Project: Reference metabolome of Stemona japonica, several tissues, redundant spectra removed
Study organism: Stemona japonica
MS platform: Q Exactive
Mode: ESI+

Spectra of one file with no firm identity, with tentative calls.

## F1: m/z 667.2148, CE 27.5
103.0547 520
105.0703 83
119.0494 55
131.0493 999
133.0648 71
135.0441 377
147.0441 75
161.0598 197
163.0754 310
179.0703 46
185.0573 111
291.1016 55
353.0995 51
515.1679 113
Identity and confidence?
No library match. Tentative formulas, best first: C36H36NaO11+ (score 0.33, explains 98%). Small ions: 105.0703 C8H9+, 103.0547 C8H7+.

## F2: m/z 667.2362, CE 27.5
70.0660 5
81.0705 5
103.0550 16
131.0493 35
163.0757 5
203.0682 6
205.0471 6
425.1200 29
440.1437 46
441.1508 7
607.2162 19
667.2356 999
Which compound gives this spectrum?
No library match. Formula: undetermined. Losses from the precursor: C2H4O2 to 607.2162. Small ions: 81.0705 C6H9+.

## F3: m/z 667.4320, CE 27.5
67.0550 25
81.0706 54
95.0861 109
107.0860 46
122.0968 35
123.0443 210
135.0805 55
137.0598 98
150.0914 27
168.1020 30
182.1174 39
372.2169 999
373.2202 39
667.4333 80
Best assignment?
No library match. Tentative formulas, best first: C39H59N2O7+ (score 0.63, explains 85%). The first would be C39H58N2O7 as [M+H]+. Under C39H59N2O7+: fragments: 372.2169 C22H30NO4+, 137.0598 C8H9O2+, 135.0805 C9H11O+, 123.0443 C7H7O2+, 107.0860 C8H11+, 95.0861 C7H11+, 81.0706 C6H9+.

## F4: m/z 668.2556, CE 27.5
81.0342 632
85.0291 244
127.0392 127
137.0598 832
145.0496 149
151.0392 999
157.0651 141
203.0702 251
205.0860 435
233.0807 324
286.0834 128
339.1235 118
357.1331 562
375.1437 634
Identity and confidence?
Likely formula C31H38O15 ([M+NH4]+, ion C31H42NO15+). (p = 0.79).
Peaks: 81.0342 C5H5O+ | 85.0291 C4H5O2+ | 127.0392 C6H7O3+ | 137.0598 C8H9O2+ | 145.0496 C6H9O4+ | 151.0392 C8H7O3+ | 157.0651 C11H9O+ | 203.0702 C12H11O3+ | 205.0860 C12H13O3+ | 233.0807 C13H13O4+ | 286.0834 C16H14O5+• | 339.1235 C20H19O5+ | 357.1331 C20H21O6+ | 375.1437 C20H23O7+

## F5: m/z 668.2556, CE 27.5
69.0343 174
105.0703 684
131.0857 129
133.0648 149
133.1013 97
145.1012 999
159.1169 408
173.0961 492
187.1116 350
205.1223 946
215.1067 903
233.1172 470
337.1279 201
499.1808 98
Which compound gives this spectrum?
Best ion formula, uncertain: C31H42NO15+. (p = 0.79).
Peaks: 69.0343 C4H5O+ | 105.0703 C8H9+ | 131.0857 C10H11+ | 133.0648 C9H9O+ | 133.1013 C10H13+ | 145.1012 C11H13+ | 159.1169 C12H15+ | 173.0961 C12H13O+ | 187.1116 C13H15O+ | 205.1223 C13H17O2+ | 215.1067 C14H15O2+ | 233.1172 C14H17O3+ | 337.1279 C17H21O7+ | 499.1808 C23H31O12+ (C8H11NO3 lost)

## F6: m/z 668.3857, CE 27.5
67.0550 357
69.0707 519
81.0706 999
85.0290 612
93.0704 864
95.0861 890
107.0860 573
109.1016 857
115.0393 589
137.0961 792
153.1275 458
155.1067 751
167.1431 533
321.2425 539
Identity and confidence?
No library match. Formula: undetermined. Small ions: 167.1431 C11H19O+, 155.1067 C9H15O2+, 153.1275 C10H17O+, 137.0961 C9H13O+, 115.0393 C5H7O3+, 109.1016 C8H13+, 107.0860 C8H11+, 95.0861 C7H11+, 93.0704 C7H9+, 85.0290 C4H5O2+.

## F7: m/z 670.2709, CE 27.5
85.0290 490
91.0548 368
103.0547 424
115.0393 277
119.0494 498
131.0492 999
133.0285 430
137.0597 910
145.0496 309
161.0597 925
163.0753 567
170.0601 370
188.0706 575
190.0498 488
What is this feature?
Best ion formula, uncertain: C31H44NO15+. (p = 0.81).
Peaks: 85.0290 C4H5O2+ | 91.0548 C7H7+ | 103.0547 C8H7+ | 115.0393 C5H7O3+ | 119.0494 C8H7O+ | 131.0492 C9H7O+ | 133.0285 C8H5O2+ | 137.0597 C8H9O2+ | 145.0496 C6H9O4+ | 161.0597 C10H9O2+ | 163.0753 C10H11O2+ | 170.0601 C11H8NO+ | 188.0706 C11H10NO2+ | 190.0498 C10H8NO3+

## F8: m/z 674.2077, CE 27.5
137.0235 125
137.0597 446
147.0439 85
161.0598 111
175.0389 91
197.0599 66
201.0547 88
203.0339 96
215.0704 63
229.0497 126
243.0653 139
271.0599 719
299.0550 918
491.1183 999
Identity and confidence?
Best ion formula, uncertain: C32H36NO15+. (p = 0.78).
Peaks: 137.0235 C7H5O3+ | 137.0597 C8H9O2+ | 147.0439 C9H7O2+ | 161.0598 C10H9O2+ | 175.0389 C10H7O3+ | 197.0599 C13H9O2+ | 201.0547 C12H9O3+ | 203.0339 C11H7O4+ | 215.0704 C13H11O3+ | 229.0497 C13H9O4+ | 243.0653 C14H11O4+ | 271.0599 C15H11O5+ | 299.0550 C16H11O6+ | 491.1183 C23H23O12+ (C9H13NO3 lost)

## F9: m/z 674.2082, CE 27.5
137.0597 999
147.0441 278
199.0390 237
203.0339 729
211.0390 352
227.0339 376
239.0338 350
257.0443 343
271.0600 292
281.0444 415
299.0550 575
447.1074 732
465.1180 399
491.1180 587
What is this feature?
Best ion formula, uncertain: C32H36NO15+. (p = 0.90).
Peaks: 137.0597 C8H9O2+ | 147.0441 C9H7O2+ | 199.0390 C12H7O3+ | 203.0339 C11H7O4+ | 211.0390 C13H7O3+ | 227.0339 C13H7O4+ | 257.0443 C14H9O5+ | 271.0600 C15H11O5+ | 281.0444 C16H9O5+ | 299.0550 C16H11O6+ | 447.1074 C25H19O8+ | 465.1180 C25H21O9+ | 491.1180 C23H23O12+ (C9H13NO3 lost)

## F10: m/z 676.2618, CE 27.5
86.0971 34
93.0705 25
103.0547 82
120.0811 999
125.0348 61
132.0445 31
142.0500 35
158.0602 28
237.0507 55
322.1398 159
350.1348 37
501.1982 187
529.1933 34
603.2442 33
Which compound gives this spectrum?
Likely formula C34H37N5O10 ([M+H]+, ion C34H38N5O10+). Class: Carboxylic acids and derivatives. (p = 0.89).
Peaks: 103.0547 C8H7+ | 120.0811 C8H10N+ | 125.0348 C5H5N2O2+ | 237.0507 C10H9N2O5+ | 322.1398 C15H20N3O5+ | 501.1982 C24H29N4O8+ (C10H9NO2 lost)

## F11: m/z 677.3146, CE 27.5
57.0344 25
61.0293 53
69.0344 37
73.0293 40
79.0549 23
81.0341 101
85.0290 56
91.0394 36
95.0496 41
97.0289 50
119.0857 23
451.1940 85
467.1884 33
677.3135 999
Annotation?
Likely formula C33H50O13 ([M+Na]+, ion C33H50NaO13+). (p = 0.75).
Peaks: 57.0344 C3H5O+ | 61.0293 C2H5O2+ | 69.0344 C4H5O+ | 73.0293 C3H5O2+ | 79.0549 C6H7+ | 81.0341 C5H5O+ | 85.0290 C4H5O2+ | 91.0394 C3H7O3+ | 95.0496 C6H7O+ | 97.0289 C5H5O2+ | 119.0857 C9H11+ | 451.1940 C21H32NaO9+ | 467.1884 C21H32NaO10+ | 677.3135 C33H50NaO13+ (precursor)

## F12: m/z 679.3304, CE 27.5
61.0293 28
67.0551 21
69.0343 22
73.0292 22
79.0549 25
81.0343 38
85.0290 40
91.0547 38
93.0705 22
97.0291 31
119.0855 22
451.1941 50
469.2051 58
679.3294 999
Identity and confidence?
Best ion formula, uncertain: C33H52NaO13+. (p = 0.59).
Peaks: 61.0293 C2H5O2+ | 67.0551 C5H7+ | 69.0343 C4H5O+ | 73.0292 C3H5O2+ | 79.0549 C6H7+ | 81.0343 C5H5O+ | 85.0290 C4H5O2+ | 91.0547 C7H7+ | 93.0705 C7H9+ | 97.0291 C5H5O2+ | 119.0855 C9H11+ | 451.1941 C21H32NaO9+ | 469.2051 C21H34NaO10+ | 679.3294 C33H52NaO13+ (precursor)

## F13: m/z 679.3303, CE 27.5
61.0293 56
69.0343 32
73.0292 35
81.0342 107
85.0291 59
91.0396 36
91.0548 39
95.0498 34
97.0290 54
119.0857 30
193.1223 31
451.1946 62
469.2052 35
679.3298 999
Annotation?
Best ion formula, uncertain: C33H52NaO13+. (p = 0.59).
Peaks: 61.0293 C2H5O2+ | 69.0343 C4H5O+ | 73.0292 C3H5O2+ | 81.0342 C5H5O+ | 85.0291 C4H5O2+ | 91.0396 C3H7O3+ | 91.0548 C7H7+ | 95.0498 C6H7O+ | 97.0290 C5H5O2+ | 119.0857 C9H11+ | 193.1223 C12H17O2+ | 451.1946 C21H32NaO9+ | 469.2052 C21H34NaO10+ | 679.3298 C33H52NaO13+ (precursor)

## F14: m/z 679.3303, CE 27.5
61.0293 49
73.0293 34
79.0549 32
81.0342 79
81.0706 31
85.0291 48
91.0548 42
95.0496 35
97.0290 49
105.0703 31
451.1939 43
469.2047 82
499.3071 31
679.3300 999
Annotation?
Best ion formula, uncertain: C33H52NaO13+. (p = 0.59).
Peaks: 61.0293 C2H5O2+ | 73.0293 C3H5O2+ | 79.0549 C6H7+ | 81.0342 C5H5O+ | 81.0706 C6H9+ | 85.0291 C4H5O2+ | 91.0548 C7H7+ | 95.0496 C6H7O+ | 97.0290 C5H5O2+ | 105.0703 C8H9+ | 451.1939 C21H32NaO9+ | 469.2047 C21H34NaO10+ | 499.3071 C30H43O6+ (C3H9NaO7 lost) | 679.3300 C33H52NaO13+ (precursor)

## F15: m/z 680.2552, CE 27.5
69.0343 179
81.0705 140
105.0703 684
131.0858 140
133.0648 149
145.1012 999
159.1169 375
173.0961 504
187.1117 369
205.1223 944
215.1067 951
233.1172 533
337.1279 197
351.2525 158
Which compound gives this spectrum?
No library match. Tentative formulas, best first: C32H42NO15+ (score 0.78, explains 87%). Under C32H42NO15+: fragments: 351.2525 C21H35O4+, 337.1279 C17H21O7+, 233.1172 C14H17O3+, 215.1067 C14H15O2+, 205.1223 C13H17O2+, 187.1117 C13H15O+, 173.0961 C12H13O+, 159.1169 C12H15+, 145.1012 C11H13+, 133.0648 C9H9O+, 131.0858 C10H11+, 105.0703 C8H9+, 81.0705 C6H9+, 69.0343 C4H5O+.

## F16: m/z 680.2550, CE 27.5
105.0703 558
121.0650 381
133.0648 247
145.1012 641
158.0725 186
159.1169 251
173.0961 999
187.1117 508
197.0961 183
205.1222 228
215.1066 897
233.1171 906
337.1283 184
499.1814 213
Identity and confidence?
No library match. Tentative formulas, best first: C32H42NO15+ (score 0.80, explains 93%). The first would be C32H38O15 as [M+NH4]+. Under C32H42NO15+: assigned ions: 499.1814 C23H31O12+, 337.1283 C17H21O7+, 233.1171 C14H17O3+, 215.1066 C14H15O2+, 205.1222 C13H17O2+, 197.0961 C14H13O+, 187.1117 C13H15O+, 173.0961 C12H13O+, 159.1169 C12H15+, 145.1012 C11H13+, 133.0648 C9H9O+, 121.0650 C8H9O+, 105.0703 C8H9+.

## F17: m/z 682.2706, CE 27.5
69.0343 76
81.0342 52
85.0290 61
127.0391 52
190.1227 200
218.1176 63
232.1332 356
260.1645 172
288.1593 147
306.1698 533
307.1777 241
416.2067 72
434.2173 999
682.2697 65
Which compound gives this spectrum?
Best ion formula, uncertain: C32H44NO15+. (p = 0.65).
Peaks: 69.0343 C4H5O+ | 81.0342 C5H5O+ | 85.0290 C4H5O2+ | 127.0391 C6H7O3+ | 190.1227 C12H16NO+ | 218.1176 C13H16NO2+ | 232.1332 C14H18NO2+ | 260.1645 C16H22NO2+ | 288.1593 C17H22NO3+ | 306.1698 C17H24NO4+ | 307.1777 C17H25NO4+• | 416.2067 C23H30NO6+ | 434.2173 C23H32NO7+ | 682.2697 C32H44NO15+ (precursor)

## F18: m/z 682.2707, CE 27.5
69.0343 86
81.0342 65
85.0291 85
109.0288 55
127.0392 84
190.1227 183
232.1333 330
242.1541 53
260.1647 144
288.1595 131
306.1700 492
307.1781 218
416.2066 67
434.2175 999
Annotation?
Best ion formula, uncertain: C32H44NO15+. (p = 0.65).
Peaks: 69.0343 C4H5O+ | 81.0342 C5H5O+ | 85.0291 C4H5O2+ | 109.0288 C6H5O2+ | 127.0392 C6H7O3+ | 190.1227 C12H16NO+ | 232.1333 C14H18NO2+ | 242.1541 C16H20NO+ | 260.1647 C16H22NO2+ | 288.1595 C17H22NO3+ | 306.1700 C17H24NO4+ | 307.1781 C17H25NO4+• | 416.2066 C23H30NO6+ | 434.2175 C23H32NO7+

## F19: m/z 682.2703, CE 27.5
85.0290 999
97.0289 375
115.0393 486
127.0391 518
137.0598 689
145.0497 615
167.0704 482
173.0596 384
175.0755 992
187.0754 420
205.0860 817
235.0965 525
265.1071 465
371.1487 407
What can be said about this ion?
Likely formula C32H40O15 ([M+NH4]+, ion C32H44NO15+). (p = 0.83).
Peaks: 85.0290 C4H5O2+ | 97.0289 C5H5O2+ | 115.0393 C5H7O3+ | 127.0391 C6H7O3+ | 137.0598 C8H9O2+ | 145.0497 C6H9O4+ | 167.0704 C9H11O3+ | 173.0596 C11H9O2+ | 175.0755 C11H11O2+ | 187.0754 C12H11O2+ | 205.0860 C12H13O3+ | 235.0965 C13H15O4+ | 265.1071 C14H17O5+ | 371.1487 C21H23O6+

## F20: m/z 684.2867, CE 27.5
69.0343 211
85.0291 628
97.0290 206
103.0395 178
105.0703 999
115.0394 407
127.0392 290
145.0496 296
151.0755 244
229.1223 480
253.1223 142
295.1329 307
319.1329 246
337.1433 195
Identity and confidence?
Likely formula C32H42O15 ([M+NH4]+, ion C32H46NO15+). (p = 0.75).
Structure candidates for C32H42O15 [M+NH4]+, most likely first: COc1ccc(CC2COC(=O)C2Cc2ccc(OC3OC(COC4OCC(O)(CO)C4O)C(O)C(O)C3O)c(OC)c2)cc1OC (7%) | COc1ccc(C2OCC3C(c4ccc(OC5OC(COC6OCC(O)C(O)C6O)C(O)C(O)C5O)c(OC)c4)OCC23)cc1OC (6%) | none of these (87%)
Peaks: 69.0343 C4H5O+ | 85.0291 C4H5O2+ | 97.0290 C5H5O2+ | 103.0395 C4H7O3+ | 105.0703 C8H9+ | 115.0394 C5H7O3+ | 127.0392 C6H7O3+ | 145.0496 C6H9O4+ | 151.0755 C9H11O2+ | 229.1223 C15H17O2+ | 253.1223 C17H17O2+ | 295.1329 C19H19O3+ | 319.1329 C21H19O3+ | 337.1433 C21H21O4+

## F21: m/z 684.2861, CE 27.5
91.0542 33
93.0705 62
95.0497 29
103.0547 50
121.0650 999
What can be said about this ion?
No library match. Formula: undetermined. Small ions: 121.0650 C8H9O+, 93.0705 C7H9+.

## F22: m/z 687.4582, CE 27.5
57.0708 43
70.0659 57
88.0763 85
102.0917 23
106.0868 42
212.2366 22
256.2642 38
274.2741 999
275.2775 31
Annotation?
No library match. Tentative formulas, best first: C39H63N2O8+ (score 0.37, explains 60%).

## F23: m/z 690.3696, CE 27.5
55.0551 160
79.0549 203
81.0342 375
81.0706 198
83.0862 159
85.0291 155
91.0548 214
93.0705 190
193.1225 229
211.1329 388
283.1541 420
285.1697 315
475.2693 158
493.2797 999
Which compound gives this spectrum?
Tentatively the lipid MGDG 24:5;O4 (C33H52O14, [M+NH4]+). (p = 0.52).
Peaks: 55.0551 C4H7+ | 79.0549 C6H7+ | 81.0342 C5H5O+ | 81.0706 C6H9+ | 83.0862 C6H11+ | 85.0291 C4H5O2+ | 91.0548 C7H7+ | 93.0705 C7H9+ | 193.1225 C12H17O2+ | 211.1329 C12H19O3+ | 283.1541 C15H23O5+ | 285.1697 C15H25O5+ | 493.2797 C27H41O8+ (C6H15NO6 lost)

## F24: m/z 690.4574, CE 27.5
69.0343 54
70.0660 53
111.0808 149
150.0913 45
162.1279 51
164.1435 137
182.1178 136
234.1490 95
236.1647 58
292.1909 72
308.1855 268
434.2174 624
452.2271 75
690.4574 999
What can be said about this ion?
Best ion formula, uncertain: C39H64NO9+. (p = 0.65).
Peaks: 69.0343 C4H5O+ | 70.0660 C4H8N+ | 111.0808 C7H11O+ | 150.0913 C9H12NO+ | 162.1279 C11H16N+ | 164.1435 C11H18N+ | 182.1178 C10H16NO2+ | 234.1490 C14H20NO2+ | 236.1647 C14H22NO2+ | 292.1909 C17H26NO3+ | 308.1855 C17H26NO4+ | 434.2174 C23H32NO7+ | 452.2271 C23H34NO8+ | 690.4574 C39H64NO9+ (precursor)

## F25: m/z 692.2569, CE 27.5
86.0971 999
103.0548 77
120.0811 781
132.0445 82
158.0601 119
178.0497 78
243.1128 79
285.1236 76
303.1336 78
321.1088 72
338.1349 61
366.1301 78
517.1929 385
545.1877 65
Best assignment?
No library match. Formula: undetermined. Small ions: 120.0811 C8H10N+, 103.0548 C8H7+. Often a marker: 120.0811 (phenylalanine immonium); isomers are possible.

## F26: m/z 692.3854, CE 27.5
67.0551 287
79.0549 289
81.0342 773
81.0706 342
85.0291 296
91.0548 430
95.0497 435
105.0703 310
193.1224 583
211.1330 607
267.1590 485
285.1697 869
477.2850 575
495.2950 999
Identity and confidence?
Tentatively the lipid MGDG 24:4;O4 (C33H54O14, [M+NH4]+). (p = 0.56).
Peaks: 67.0551 C5H7+ | 79.0549 C6H7+ | 81.0342 C5H5O+ | 81.0706 C6H9+ | 85.0291 C4H5O2+ | 91.0548 C7H7+ | 95.0497 C6H7O+ | 105.0703 C8H9+ | 193.1224 C12H17O2+ | 211.1330 C12H19O3+ | 267.1590 C15H23O4+ | 285.1697 C15H25O5+ | 495.2950 C27H43O8+ (C6H15NO6 lost)

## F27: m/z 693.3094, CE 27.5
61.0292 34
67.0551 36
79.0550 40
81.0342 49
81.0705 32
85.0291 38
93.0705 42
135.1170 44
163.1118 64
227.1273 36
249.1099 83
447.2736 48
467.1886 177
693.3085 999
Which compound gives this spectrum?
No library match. Formula: undetermined. Small ions: 163.1118 C11H15O+, 135.1170 C10H15+, 93.0705 C7H9+, 85.0291 C4H5O2+.

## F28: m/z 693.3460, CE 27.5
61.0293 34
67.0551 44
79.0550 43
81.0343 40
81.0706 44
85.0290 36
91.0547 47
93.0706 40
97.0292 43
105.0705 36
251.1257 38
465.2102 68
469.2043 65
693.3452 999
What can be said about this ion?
Best ion formula, uncertain: C34H54NaO13+. (p = 0.63).
Peaks: 61.0293 C2H5O2+ | 67.0551 C5H7+ | 79.0550 C6H7+ | 81.0343 C5H5O+ | 81.0706 C6H9+ | 85.0290 C4H5O2+ | 91.0547 C7H7+ | 93.0706 C7H9+ | 97.0292 C5H5O2+ | 105.0705 C8H9+ | 251.1257 C12H20NaO4+ | 465.2102 C22H34NaO9+ | 469.2043 C21H34NaO10+ | 693.3452 C34H54NaO13+ (precursor)

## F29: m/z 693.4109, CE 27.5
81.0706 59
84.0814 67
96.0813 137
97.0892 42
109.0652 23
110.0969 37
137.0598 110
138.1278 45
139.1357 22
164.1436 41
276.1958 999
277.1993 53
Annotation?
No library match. Tentative formulas, best first: C40H57N2O8+ (score 0.13, explains 79%). Small ions: 96.0813 C6H10N+.
